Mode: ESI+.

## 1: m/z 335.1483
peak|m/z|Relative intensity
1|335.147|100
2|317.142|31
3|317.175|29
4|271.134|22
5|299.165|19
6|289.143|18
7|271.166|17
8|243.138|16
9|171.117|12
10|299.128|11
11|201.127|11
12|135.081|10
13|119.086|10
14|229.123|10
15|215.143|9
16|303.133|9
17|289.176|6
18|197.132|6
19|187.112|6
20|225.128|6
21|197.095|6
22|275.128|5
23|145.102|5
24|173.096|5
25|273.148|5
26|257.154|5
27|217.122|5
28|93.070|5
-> Mass differences fit 2 H2O to 299.128, CH2O2 to 289.143, C2H4O2 to 275.128, C6H10O5 to 173.096. Low-mass fragments fit 171.117 C13H15+, 145.102 C11H13+, 135.081 C9H11O+, 119.086 C9H11+, 93.070 C7H9+. RT 361 s.

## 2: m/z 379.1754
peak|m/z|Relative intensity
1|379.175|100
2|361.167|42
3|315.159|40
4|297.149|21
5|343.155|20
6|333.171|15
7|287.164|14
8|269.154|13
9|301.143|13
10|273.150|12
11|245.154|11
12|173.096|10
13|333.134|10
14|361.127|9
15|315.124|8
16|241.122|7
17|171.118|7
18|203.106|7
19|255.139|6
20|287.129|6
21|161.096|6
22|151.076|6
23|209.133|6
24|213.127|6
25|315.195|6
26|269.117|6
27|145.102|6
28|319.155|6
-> Ion C20H27O7+, likely [M+H]+ of C20H26O7; structure open. RT 361 s.
Annotated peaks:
379.175: C20H27O7+ (precursor)
343.155: C20H23O5+ loss of 2 H2O
333.171: C19H25O5+ loss of CH2O2
333.134: C18H21O6+ loss of C2H6O
319.155: C18H23O5+ loss of C2H4O2
315.159: C19H23O4+ loss of CH2O2 + H2O
315.124: C18H19O5+ loss of C2H8O2
301.143: C18H21O4+ loss of C2H6O3
297.149: C19H21O3+ loss of CH6O4
287.164: C18H23O3+ loss of C2H4O4
287.129: C17H19O4+ loss of C3H8O3
273.150: C17H21O3+
269.154: C18H21O2+
269.117: C17H17O3+
255.139: C17H19O2+
245.154: C16H21O2+
241.122: C16H17O2+
213.127: C15H17O+
209.133: C16H17+
203.106: C13H15O2+
173.096: C12H13O+
171.118: C13H15+
161.096: C11H13O+
151.076: C9H11O2+
145.102: C11H13+

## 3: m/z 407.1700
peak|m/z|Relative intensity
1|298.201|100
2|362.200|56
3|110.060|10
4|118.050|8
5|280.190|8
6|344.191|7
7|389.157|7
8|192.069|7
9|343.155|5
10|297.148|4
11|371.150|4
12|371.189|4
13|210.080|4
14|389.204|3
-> The ion is C21H27O8+. This scan alone may not settle the call. Much of the strong signal is not assigned to this ion. RT 373 s.

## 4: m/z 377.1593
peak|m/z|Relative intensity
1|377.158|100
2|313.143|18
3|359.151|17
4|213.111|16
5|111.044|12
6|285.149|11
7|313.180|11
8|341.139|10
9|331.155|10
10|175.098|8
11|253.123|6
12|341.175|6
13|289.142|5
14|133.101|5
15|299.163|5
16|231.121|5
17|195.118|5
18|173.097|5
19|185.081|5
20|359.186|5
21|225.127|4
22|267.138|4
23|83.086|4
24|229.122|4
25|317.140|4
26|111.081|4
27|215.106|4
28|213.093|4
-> Mass differences fit 2 H2O to 341.139, CH2O2 + H2O to 313.143, C6H10O5 to 215.106. Low-mass fragments fit 133.101 C10H13+, 111.081 C7H11O+, 111.044 C6H7O2+, 83.086 C6H11+. RT 359 s.

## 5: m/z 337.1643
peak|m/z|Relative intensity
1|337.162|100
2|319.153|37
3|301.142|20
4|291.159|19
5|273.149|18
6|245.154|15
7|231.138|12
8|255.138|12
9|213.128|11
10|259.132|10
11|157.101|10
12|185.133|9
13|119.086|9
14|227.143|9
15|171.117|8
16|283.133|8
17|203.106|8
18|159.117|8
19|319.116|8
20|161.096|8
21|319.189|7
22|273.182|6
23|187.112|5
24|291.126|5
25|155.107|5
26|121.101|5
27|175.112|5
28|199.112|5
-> Mass differences fit H2O to 319.153, CH2O2 to 291.159, CH2O2 + H2O to 273.149, C6H12O6 to 157.101. Low-mass fragments fit 171.117 C13H15+, 159.117 C12H15+, 157.101 C12H13+, 155.107 C9H15O2+, 121.101 C9H13+, 119.086 C9H11+. RT 373 s.

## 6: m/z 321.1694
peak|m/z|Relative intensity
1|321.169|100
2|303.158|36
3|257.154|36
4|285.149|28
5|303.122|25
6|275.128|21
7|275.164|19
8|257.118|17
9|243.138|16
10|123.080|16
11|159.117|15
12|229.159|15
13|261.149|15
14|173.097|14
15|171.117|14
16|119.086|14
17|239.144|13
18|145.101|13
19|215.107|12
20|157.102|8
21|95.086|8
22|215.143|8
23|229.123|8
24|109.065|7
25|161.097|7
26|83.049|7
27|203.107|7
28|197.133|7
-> Ion C18H25O5+, likely [M+H]+ of C18H24O5; structure open. RT 362 s.
Annotated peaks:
321.169: C18H25O5+ (precursor)
285.149: C18H21O3+ loss of 2 H2O
275.164: C17H23O3+ loss of CH2O2
275.128: C16H19O4+ loss of C2H6O
261.149: C16H21O3+ loss of C2H4O2
257.154: C17H21O2+ loss of CH2O2 + H2O
257.118: C16H17O3+ loss of C2H8O2
243.138: C16H19O2+ loss of C2H6O3
239.144: C17H19O+ loss of CH6O4
229.159: C16H21O+ loss of C2H4O4
229.123: C15H17O2+ loss of C3H8O3
215.143: C15H19O+
215.107: C14H15O2+
203.107: C13H15O2+
197.133: C15H17+
173.097: C12H13O+
171.117: C13H15+
161.097: C11H13O+
159.117: C12H15+
157.102: C12H13+
145.101: C11H13+
123.080: C8H11O+
119.086: C9H11+
109.065: C7H9O+
95.086: C7H11+
83.049: C5H7O+

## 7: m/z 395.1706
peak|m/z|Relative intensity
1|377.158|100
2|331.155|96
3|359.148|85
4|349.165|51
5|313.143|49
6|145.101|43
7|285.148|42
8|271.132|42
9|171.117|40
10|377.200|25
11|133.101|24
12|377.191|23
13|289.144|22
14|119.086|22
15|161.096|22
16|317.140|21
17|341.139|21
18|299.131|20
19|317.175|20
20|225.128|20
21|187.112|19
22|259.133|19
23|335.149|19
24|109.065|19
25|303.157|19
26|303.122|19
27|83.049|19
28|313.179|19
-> Mass differences fit CH2O2 to 349.165, 3 H2O to 341.139, C2H4O2 to 335.149, CH2O2 + H2O to 331.155. Low-mass fragments fit 171.117 C13H15+, 145.101 C11H13+, 133.101 C10H13+, 119.086 C9H11+, 109.065 C7H9O+, 83.049 C5H7O+. RT 367 s.

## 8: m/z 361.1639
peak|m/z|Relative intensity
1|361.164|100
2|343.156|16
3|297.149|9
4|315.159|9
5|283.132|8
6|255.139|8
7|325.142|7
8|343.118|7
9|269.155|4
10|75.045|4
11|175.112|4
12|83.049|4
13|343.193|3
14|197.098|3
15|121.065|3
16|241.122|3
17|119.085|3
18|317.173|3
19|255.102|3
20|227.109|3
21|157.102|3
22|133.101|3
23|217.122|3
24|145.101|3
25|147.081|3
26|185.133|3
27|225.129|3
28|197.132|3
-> Best ion formula, uncertain: C20H25O6+. RT 360 s.
Annotated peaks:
361.164: C20H25O6+ (precursor)
343.156: C20H23O5+ loss of H2O
315.159: C19H23O4+ loss of CH2O2
297.149: C19H21O3+ loss of CH2O2 + H2O
269.155: C18H21O2+ loss of C2H4O4
255.139: C17H19O2+
255.102: C16H15O3+
241.122: C16H17O2+
225.129: C16H17O+
217.122: C14H17O2+
197.132: C15H17+
185.133: C14H17+
175.112: C12H15O+
157.102: C12H13+
147.081: C10H11O+
145.101: C11H13+
133.101: C10H13+
121.065: C8H9O+
119.085: C9H11+
83.049: C5H7O+
75.045: C3H7O2+

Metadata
Source given for the study: environmental samples
MS platform: Q-Exactive
Preparation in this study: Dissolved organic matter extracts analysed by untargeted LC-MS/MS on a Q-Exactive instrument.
Sample metadata: material: seawater dissolved organic matter extract; method: Q-Exactive LC-MS/MS
Data set: DOM Scripps Pier - 02162016
MassIVE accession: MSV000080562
